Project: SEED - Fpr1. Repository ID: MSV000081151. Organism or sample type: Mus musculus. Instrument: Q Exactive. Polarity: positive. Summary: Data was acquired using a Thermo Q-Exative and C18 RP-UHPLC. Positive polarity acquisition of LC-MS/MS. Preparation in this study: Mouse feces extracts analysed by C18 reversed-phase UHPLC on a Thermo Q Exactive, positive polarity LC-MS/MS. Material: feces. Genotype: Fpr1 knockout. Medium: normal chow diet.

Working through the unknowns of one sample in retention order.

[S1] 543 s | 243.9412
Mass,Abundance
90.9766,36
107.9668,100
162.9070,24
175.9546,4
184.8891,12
Reads as inorganic or metal-containing ion. Estimated probability 0.80.

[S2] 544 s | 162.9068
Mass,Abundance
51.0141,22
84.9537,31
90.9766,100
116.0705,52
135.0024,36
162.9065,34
Reads as inorganic or metal-containing ion. A better scan would help confirm this. Estimated probability 0.78.

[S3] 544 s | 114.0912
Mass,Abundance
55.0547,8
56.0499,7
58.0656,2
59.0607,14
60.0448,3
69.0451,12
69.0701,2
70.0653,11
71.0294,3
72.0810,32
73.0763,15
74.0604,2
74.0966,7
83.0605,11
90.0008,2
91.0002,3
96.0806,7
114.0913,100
[M+H]+ of C6H11NO; best candidate, uncertain: Caprolactam, OC1=NCCCCC1. Estimated probability 0.66.
Peak assignments: m/z 55.0547 C4H7+ (C2H5NO lost); m/z 56.0499 C3H6N+ (C3H6O lost); m/z 58.0656 C3H8N+ (C3H4O lost); m/z 60.0448 C2H6NO+ (C4H6 lost); m/z 69.0701 C5H9+ (CH3NO lost); m/z 70.0653 C4H8N+ (C2H4O lost); m/z 72.0810 C4H10N+ (C2H2O lost); m/z 74.0604 C3H8NO+ (C3H4 lost); m/z 96.0806 C6H10N+ (H2O lost); m/z 114.0913 C6H12NO+ precursor
Structure candidates for C6H11NO [M+H]+, most likely first: Caprolactam, OC1=NCCCCC1 (0.66); 4-iminohexan-2-one, CCC(=N)CC(C)=O (0.03); other (0.31)

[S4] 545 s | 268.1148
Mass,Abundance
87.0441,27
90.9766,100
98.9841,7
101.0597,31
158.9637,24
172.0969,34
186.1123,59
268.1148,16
Fragments with one fitting formula: 172.0969 C8H14NO3+, 101.0597 C5H9O2+, 87.0441 C4H7O2+.

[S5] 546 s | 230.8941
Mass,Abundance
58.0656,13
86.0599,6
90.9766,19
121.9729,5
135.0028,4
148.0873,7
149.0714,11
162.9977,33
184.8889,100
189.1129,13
Mass differences fit CH2O2 to 184.8889.

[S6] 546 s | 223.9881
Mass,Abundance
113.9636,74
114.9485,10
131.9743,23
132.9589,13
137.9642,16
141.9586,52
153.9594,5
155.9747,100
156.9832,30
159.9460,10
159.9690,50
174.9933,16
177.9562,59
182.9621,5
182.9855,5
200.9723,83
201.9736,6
Reads as inorganic or metal-containing ion. Estimated probability 0.80.

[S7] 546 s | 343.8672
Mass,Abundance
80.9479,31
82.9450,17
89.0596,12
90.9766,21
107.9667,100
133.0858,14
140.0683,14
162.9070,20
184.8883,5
Reads as inorganic or metal-containing ion. Estimated probability 0.80.

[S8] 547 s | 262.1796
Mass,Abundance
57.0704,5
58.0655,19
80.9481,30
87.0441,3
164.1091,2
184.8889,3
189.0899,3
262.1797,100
Ion formula C16H24NO2+; adduct and structure open. A better scan would help confirm this.

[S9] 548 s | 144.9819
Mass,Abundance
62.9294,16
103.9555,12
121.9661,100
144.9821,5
Reads as inorganic or metal-containing ion. Estimated probability 0.80.

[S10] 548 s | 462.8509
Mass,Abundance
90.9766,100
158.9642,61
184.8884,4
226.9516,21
Probably not a sample metabolite as such: salt cluster ion, C4H8O10Cl2Na6K+. Estimated probability 0.87.

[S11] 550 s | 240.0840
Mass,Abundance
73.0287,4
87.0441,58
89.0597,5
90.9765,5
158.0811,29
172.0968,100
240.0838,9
Best ion formula, uncertain: C9H15NNaO5+. Another ion of the same compound would help confirm this. Estimated probability 0.88.
Peak assignments: m/z 73.0287 C3H5O2+ (C6H10NNaO3 lost); m/z 87.0441 C4H7O2+ (C5H8NNaO3 lost); m/z 89.0597 C4H9O2+ (C5H6NNaO3 lost); m/z 158.0811 C7H12NO3+ (C2H3NaO2 lost); m/z 172.0968 C8H14NO3+ (CHNaO2 lost); m/z 240.0838 C9H15NNaO5+ precursor

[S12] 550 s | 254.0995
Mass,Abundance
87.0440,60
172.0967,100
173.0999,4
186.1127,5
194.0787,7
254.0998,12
[M+Na]+ of C10H17NO5; best candidate, uncertain: 2-[acetyl(2-acetyloxyethyl)amino]ethyl acetate, CC(=O)OCCN(CCOC(C)=O)C(C)=O. Likely class: Carboxylic acids and derivatives. Estimated probability 0.65.
Peak assignments: m/z 87.0440 C4H7O2+ (C6H10NNaO3 lost); m/z 172.0967 C8H14NO3+ (C2H3NaO2 lost); m/z 186.1127 C9H16NO3+ (CHNaO2 lost); m/z 194.0787 C8H13NNaO3+ (C2H4O2 lost); m/z 254.0998 C10H17NNaO5+ precursor
Structure candidates for C10H17NO5 [M+Na]+, most likely first: 2-[acetyl(2-acetyloxyethyl)amino]ethyl acetate, CC(=O)OCCN(CCOC(C)=O)C(C)=O (0.65); other (0.35)

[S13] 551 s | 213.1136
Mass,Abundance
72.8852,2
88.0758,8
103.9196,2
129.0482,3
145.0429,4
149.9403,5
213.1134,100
Best ion formula, uncertain: C12H13N4+. A better scan would help confirm this.

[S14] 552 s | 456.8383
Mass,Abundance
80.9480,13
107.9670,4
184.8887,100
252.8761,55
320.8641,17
Reads as inorganic or metal-containing ion. Estimated probability 0.80.

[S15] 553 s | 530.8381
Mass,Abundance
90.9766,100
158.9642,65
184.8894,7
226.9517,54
Probably not a sample metabolite as such: salt cluster ion, C5H9O12Cl2Na7K+. Estimated probability 0.85.
